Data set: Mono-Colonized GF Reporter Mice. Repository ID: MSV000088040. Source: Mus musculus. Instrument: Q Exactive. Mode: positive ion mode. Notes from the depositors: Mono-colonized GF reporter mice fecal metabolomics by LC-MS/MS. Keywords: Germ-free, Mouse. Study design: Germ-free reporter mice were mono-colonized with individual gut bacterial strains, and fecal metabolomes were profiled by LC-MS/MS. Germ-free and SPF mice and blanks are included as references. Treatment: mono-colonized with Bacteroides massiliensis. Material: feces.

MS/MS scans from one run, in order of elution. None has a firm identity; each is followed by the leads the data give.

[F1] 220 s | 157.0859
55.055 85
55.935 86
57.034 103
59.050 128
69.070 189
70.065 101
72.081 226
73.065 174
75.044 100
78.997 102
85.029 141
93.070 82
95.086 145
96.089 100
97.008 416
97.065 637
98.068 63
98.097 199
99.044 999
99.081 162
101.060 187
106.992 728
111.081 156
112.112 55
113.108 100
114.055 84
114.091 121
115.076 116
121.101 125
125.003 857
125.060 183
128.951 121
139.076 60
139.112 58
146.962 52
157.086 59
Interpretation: Losses from the precursor: CH4O to 125.060, C2H2O to 115.076, CH2O2 to 111.081, C2H4O2 to 97.065. By mass alone: 125.060 C7H9O2+, 115.076 C6H11O2+, 114.055 C5H8NO2+, 111.081 C7H11O+, 101.060 C5H9O2+, 99.081 C6H11O+, 99.044 C5H7O2+, 97.065 C6H9O+, 95.086 C7H11+, 93.070 C7H9+, 85.029 C4H5O2+, 75.044 C3H7O2+, 73.065 C4H9O+, 69.070 C5H9+, 59.050 C3H7O+, 57.034 C3H5O+, 55.055 C4H7+.

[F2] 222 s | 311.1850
69.070 135 C5H9+
83.086 144 C6H11+
93.070 245 C7H9+
95.086 316 C7H11+
97.065 570 C6H9O+
99.044 532 C5H7O2+
99.080 164 C6H11O+
101.060 251 C5H9O2+
107.086 333 C8H11+
109.065 340 C7H9O+
109.101 361 C8H13+
111.044 199 C6H7O2+
111.081 359 C7H11O+
113.060 332 C6H9O2+
115.076 250 C6H11O2+
119.086 182 C9H11+
121.101 337
123.042 192
123.081 999
123.117 211 C9H15+
125.060 169 C7H9O2+
125.096 235 C8H13O+
133.102 172 C10H13+
135.081 142 C9H11O+
137.096 341
139.076 264 C8H11O2+
141.091 144 C8H13O2+
149.096 188 C10H13O+
151.112 155 C10H15O+
153.091 128 C9H13O2+
169.086 139 C9H13O3+
175.112 205 C12H15O+
179.107 175 C11H15O2+
181.084 158
253.143 135 C14H21O4+
311.184 224 precursor
Interpretation: Ion formula probably C17H27O5+. This scan alone may not settle the call.

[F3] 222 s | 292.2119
55.055 154 C4H7+
59.050 161 C3H7O+
69.034 142 C4H5O+
69.070 198 C5H9+
81.070 145 C6H9+
83.086 217 C6H11+
85.065 132 C5H9O+
93.070 130 C7H9+
95.086 372 C7H11+
97.065 555 C6H9O+
99.044 422 C5H7O2+
99.081 221 C6H11O+
101.060 270 C5H9O2+
107.086 290 C8H11+
109.065 254 C7H9O+
109.101 235 C8H13+
111.081 129 C7H11O+
113.060 345 C6H9O2+
115.076 282 C6H11O2+
119.086 206 C9H11+
121.102 394
123.081 999
133.102 184 C10H13+
135.081 141 C9H11O+
137.096 253
145.102 145 C11H13+
149.133 172 C11H17+
155.107 148 C9H15O2+
169.086 135
173.133 148 C13H17+
175.112 297 C12H15O+
175.149 178 C13H19+
193.159 173 C13H21O+
221.154 258 C14H21O2+
233.115 505
275.164 134
Interpretation: C14H30NO5+; most likely C14H26O5 as [M+NH4]+. No structure assigned.

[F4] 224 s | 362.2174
55.055 117 C4H7+
57.034 145 C3H5O+
59.050 170 C3H7O+
67.055 123 C5H7+
69.070 140 C5H9+
71.049 166 C4H7O+
74.097 193
79.054 87 C6H7+
81.070 110 C6H9+
83.049 95 C5H7O+
85.029 90 C4H5O2+
85.065 108 C5H9O+
93.070 138 C7H9+
95.049 99 C6H7O+
95.086 285 C7H11+
97.065 795 C6H9O+
99.044 999 C5H7O2+
99.081 269 C6H11O+
101.060 369 C5H9O2+
107.086 158 C8H11+
109.065 169 C7H9O+
109.101 131 C8H13+
111.081 337 C7H11O+
113.060 756 C6H9O2+
115.076 204 C6H11O2+
121.101 180
123.081 547
125.060 97 C7H9O2+
125.097 108 C8H13O+
127.076 133 C7H11O2+
137.097 96
139.076 132 C8H11O2+
141.091 97 C8H13O2+
157.086 132 C8H13O3+
167.107 106 C10H15O2+
362.217 159 precursor
Interpretation: C17H32NO7+; most likely C17H28O7 as [M+NH4]+. No structure assigned.

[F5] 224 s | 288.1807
55.055 151 C4H7+
57.034 193 C3H5O+
59.050 142 C3H7O+
81.070 121 C6H9+
83.086 162 C6H11+
85.029 111 C4H5O2+
85.065 164 C5H9O+
93.070 255 C7H9+
95.086 247 C7H11+
97.065 723 C6H9O+
99.044 999 C5H7O2+
99.081 147 C6H11O+
101.060 388 C5H9O2+
107.086 331 C8H11+
109.065 248 C7H9O+
109.101 266 C8H13+
111.081 927 C7H11O+
113.060 480 C6H9O2+
115.076 202 C6H11O2+
119.086 133 C9H11+
121.101 252
123.081 780
123.117 233 C9H15+
125.096 268 C8H13O+
135.081 489 C9H11O+
137.096 247
147.117 297 C11H15+
149.133 172 C11H17+
151.112 444 C10H15O+
153.091 259 C9H13O2+
155.107 173 C9H15O2+
157.086 169 C8H13O3+
165.128 187 C11H17O+
175.112 191 C12H15O+
193.123 612 C12H17O2+
211.133 370 C12H19O3+
Interpretation: C14H26NO5+; most likely C14H22O5 as [M+NH4]+. No structure assigned.

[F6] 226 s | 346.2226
55.055 205 C4H7+
59.050 196 C3H7O+
67.055 215 C5H7+
69.070 168 C5H9+
74.097 156
81.070 251 C6H9+
83.086 171 C6H11+
93.070 238 C7H9+
95.086 831 C7H11+
97.065 999 C6H9O+
99.044 850 C5H7O2+
99.081 302 C6H11O+
101.060 429 C5H9O2+
107.086 324 C8H11+
109.065 272 C7H9O+
109.101 456 C8H13+
111.044 222 C6H7O2+
111.081 617 C7H11O+
113.060 613 C6H9O2+
115.076 312 C6H11O2+
119.086 155 C9H11+
121.101 435
123.081 839
123.117 286 C9H15+
125.060 176 C7H9O2+
125.096 398 C8H13O+
127.076 185 C7H11O2+
137.096 341
139.076 173 C8H11O2+
139.112 162 C9H15O+
149.096 180 C10H13O+
153.091 218 C9H13O2+
167.107 173 C10H15O2+
169.086 146 C9H13O3+
275.201 147
293.211 229
Interpretation: C17H32NO6+; most likely C17H28O6 as [M+NH4]+. No structure assigned.

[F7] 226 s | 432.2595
55.055 84 C4H7+
57.034 76 C3H5O+
59.050 74 C3H7O+
74.097 156
81.070 75 C6H9+
83.049 68 C5H7O+
85.029 95 C4H5O2+
85.065 77 C5H9O+
93.070 106 C7H9+
95.049 79 C6H7O+
95.086 244 C7H11+
97.065 999 C6H9O+
99.044 612 C5H7O2+
99.081 122 C6H11O+
101.060 251 C5H9O2+
107.086 125 C8H11+
109.065 318 C7H9O+
109.101 142 C8H13+
111.044 139 C6H7O2+
111.081 233 C7H11O+
113.060 401 C6H9O2+
115.076 203 C6H11O2+
119.086 85 C9H11+
121.101 155
123.081 515
125.060 132 C7H9O2+
125.096 95 C8H13O+
127.076 105 C7H11O2+
137.097 237
139.076 119 C8H11O2+
141.092 100 C8H13O2+
153.091 119 C9H13O2+
157.086 121 C8H13O3+
167.107 69 C10H15O2+
169.086 283 C9H13O3+
179.107 100 C11H15O2+
Interpretation: C21H38NO8+; most likely C21H34O8 as [M+NH4]+. No structure assigned.

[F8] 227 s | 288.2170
55.055 231 C4H7+
57.034 189 C3H5O+
69.070 226 C5H9+
83.086 276 C6H11+
85.065 257 C5H9O+
90.977 173
93.070 397 C7H9+
95.086 373 C7H11+
97.065 659 C6H9O+
99.044 827 C5H7O2+
99.081 224 C6H11O+
101.060 453 C5H9O2+
107.086 519 C8H11+
109.065 214 C7H9O+
109.101 492 C8H13+
111.081 914 C7H11O+
113.060 683 C6H9O2+
115.076 264 C6H11O2+
119.086 360 C9H11+
121.101 438
123.081 999
123.117 319 C9H15+
125.096 470 C8H13O+
135.081 194 C9H11O+
137.097 338
147.117 535 C11H15+
149.133 613 C11H17+
151.112 605 C10H15O+
153.091 243 C9H13O2+
155.107 216 C9H15O2+
165.128 184
185.118 251 C10H17O3+
193.123 507 C12H17O2+
211.133 516 C12H19O3+
235.170 217 C15H23O2+
253.180 266 C15H25O3+
Interpretation: Ion formula probably C15H30NO4+.

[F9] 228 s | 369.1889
74.097 355
81.070 155 C6H9+
95.086 327 C7H11+
97.065 707 C6H9O+
99.044 500 C5H7O2+
101.060 217 C5H9O2+
107.086 221 C8H11+
109.065 308 C7H9O+
109.101 242 C8H13+
111.044 252 C6H7O2+
111.081 396 C7H11O+
113.060 391 C6H9O2+
121.101 308
123.042 673 C5H8NaO2+
123.081 999
125.021 201 C4H6NaO3+
125.060 228 C7H9O2+
135.081 162 C9H11O+
137.058 197 C6H10NaO2+
137.096 287
139.076 423 C8H11O2+
141.092 162 C8H13O2+
153.091 276 C9H13O2+
165.092 169 C10H13O2+
169.086 198 C9H13O3+
177.090 225 C9H14NaO2+
179.105 489 C9H16NaO2+
181.084 400 C8H14NaO3+
183.064 150 C7H12NaO4+
195.102 538 C11H15O3+
197.079 230 C8H14NaO4+
223.094 341 C10H16NaO4+
237.110 279 C11H18NaO4+
255.120 244 C11H20NaO5+
295.153 179 C14H24NaO5+
369.189 755 precursor
Interpretation: C17H30NaO7+; most likely C17H30O7 as [M+Na]+. No structure assigned. This scan alone may not settle the call.

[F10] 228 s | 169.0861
55.055 35
67.055 61 C5H7+
69.070 38
79.054 68 C6H7+
81.070 556 C6H9+
82.073 41
83.086 45 C6H11+
84.960 34
88.953 36
93.070 54 C7H9+
95.049 41 C6H7O+
95.086 166 C7H11+
99.080 81 C6H11O+
100.112 124
107.086 71 C8H11+
109.065 999 C7H9O+
109.101 104
110.068 88
111.044 229 C6H7O2+
111.081 154 C7H11O+
113.060 140 C6H9O2+
118.035 39
123.081 487
123.117 240
124.084 38
124.112 114
125.108 306
126.128 52
127.076 79 C7H11O2+
128.020 46
128.071 33
140.131 87
142.147 62
146.030 102
151.112 129
169.086 111 precursor
Interpretation: C9H13O3+; most likely C9H12O3 as [M+H]+. No structure assigned.
Possible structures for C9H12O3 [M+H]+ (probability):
3-methyl-2-(3-oxobutyl)-2H-furan-5-one, CC(=O)CCC1OC(=O)C=C1C (8%)
3,5-dimethyl-5-(2-oxopropyl)furan-2-one, CC(=O)CC1(C)C=C(C)C(=O)O1 (5%)
CC(=O)CCC1=C(C)COC1=O (in silico) (4%)
other (83%)

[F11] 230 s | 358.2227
59.050 124 C3H7O+
74.097 661
81.070 151 C6H9+
85.029 139 C4H5O2+
93.070 183 C7H9+
95.086 381 C7H11+
97.065 895 C6H9O+
99.044 583 C5H7O2+
99.081 318 C6H11O+
101.060 402 C5H9O2+
107.086 253 C8H11+
109.065 466 C7H9O+
109.101 340 C8H13+
111.044 297 C6H7O2+
111.081 444 C7H11O+
113.060 494 C6H9O2+
115.076 212 C6H11O2+
119.086 134 C9H11+
121.101 345
123.081 999
123.117 157 C9H15+
125.060 173 C7H9O2+
125.096 210 C8H13O+
127.076 325 C7H11O2+
137.096 357
139.076 290 C8H11O2+
141.091 363 C8H13O2+
153.091 173 C9H13O2+
155.071 127 C8H11O3+
157.086 129 C8H13O3+
165.091 146 C10H13O2+
167.107 162 C10H15O2+
169.086 332 C9H13O3+
179.107 216 C11H15O2+
323.185 200 C18H27O5+
325.201 178
Interpretation: Ion formula probably C18H32NO6+.

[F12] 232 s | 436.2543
55.055 208 C4H7+
57.034 216 C3H5O+
59.050 245 C3H7O+
67.055 127 C5H7+
69.070 137 C5H9+
71.050 186 C4H7O+
73.065 160 C4H9O+
74.097 785
79.054 120 C6H7+
81.070 148 C6H9+
83.049 138 C5H7O+
83.086 103 C6H11+
85.029 107 C4H5O2+
85.065 124 C5H9O+
93.070 111 C7H9+
95.049 158 C6H7O+
95.086 251 C7H11+
97.065 999 C6H9O+
98.068 141
99.044 881 C5H7O2+
99.081 202 C6H11O+
101.060 353 C5H9O2+
107.086 140 C8H11+
109.065 134 C7H9O+
109.101 104 C8H13+
111.044 101 C6H7O2+
111.081 368 C7H11O+
113.060 594 C6H9O2+
115.076 232 C6H11O2+
121.101 130
123.081 530
127.076 133 C7H11O2+
131.071 101 C6H11O3+
137.097 178
139.076 103 C8H11O2+
157.086 131 C8H13O3+
Interpretation: Ion formula probably C20H38NO9+.

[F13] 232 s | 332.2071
55.055 119 C4H7+
57.034 120 C3H5O+
59.050 114 C3H7O+
67.055 109 C5H7+
69.070 133 C5H9+
71.049 86 C4H7O+
81.070 136 C6H9+
83.086 123 C6H11+
85.029 105 C4H5O2+
85.065 146 C5H9O+
93.070 99 C7H9+
95.086 299 C7H11+
97.065 519 C6H9O+
99.044 249 C5H7O2+
99.081 373 C6H11O+
101.060 271 C5H9O2+
107.086 158 C8H11+
109.065 155 C7H9O+
109.101 301 C8H13+
111.081 266 C7H11O+
113.060 999 C6H9O2+
115.076 152 C6H11O2+
121.101 237
123.081 258
123.117 226 C9H15+
125.096 125 C8H13O+
127.076 171 C7H11O2+
127.112 83 C8H15O+
135.117 78 C10H15+
137.096 112
139.112 95 C9H15O+
141.091 123 C8H13O2+
151.112 191 C10H15O+
169.086 121 C9H13O3+
169.122 119 C10H17O2+
171.102 84 C9H15O3+
Interpretation: Ion formula probably C16H30NO6+.

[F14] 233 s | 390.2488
55.055 56 C4H7+
57.034 67 C3H5O+
57.070 106 C4H9+
59.050 78 C3H7O+
69.070 66 C5H9+
71.049 50 C4H7O+
71.086 147 C5H11+
81.070 73 C6H9+
83.049 65 C5H7O+
85.029 57 C4H5O2+
85.065 57 C5H9O+
93.070 51 C7H9+
95.049 56 C6H7O+
95.086 125 C7H11+
97.065 428 C6H9O+
99.044 347 C5H7O2+
99.081 111 C6H11O+
101.060 186 C5H9O2+
107.086 68 C8H11+
109.065 159 C7H9O+
109.101 83 C8H13+
111.044 64 C6H7O2+
111.081 141 C7H11O+
113.060 264 C6H9O2+
115.076 148 C6H11O2+
121.101 94
123.081 225
125.060 59 C7H9O2+
125.096 52 C8H13O+
127.076 75 C7H11O2+
137.097 74
141.091 58 C8H13O2+
149.024 999 C8H5O3+
157.086 72 C8H13O3+
167.034 105 C8H7O4+
169.086 70 C9H13O3+
Interpretation: Ion formula probably C19H36NO7+. This scan alone may not settle the call.

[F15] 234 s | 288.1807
55.055 133 C4H7+
57.034 270 C3H5O+
59.050 67 C3H7O+
69.070 218 C5H9+
83.086 108 C6H11+
85.029 285 C4H5O2+
85.065 68 C5H9O+
95.086 226 C7H11+
97.065 896 C6H9O+
99.044 439 C5H7O2+
101.060 123 C5H9O2+
107.086 85 C8H11+
109.101 545 C8H13+
111.081 363 C7H11O+
113.060 156 C6H9O2+
115.076 659 C6H11O2+
119.086 113 C9H11+
121.101 92
123.081 176
125.096 74 C8H13O+
125.133 121 C9H17+
137.096 136
139.076 150 C8H11O2+
149.133 592 C11H17+
150.136 71
153.091 79 C9H13O2+
165.164 77 C12H21+
179.107 999 C11H15O2+
180.110 132
189.164 212
207.175 90
217.159 181
225.185 131
235.169 195
253.180 273
271.190 135
Interpretation: Ion formula probably C14H26NO5+.
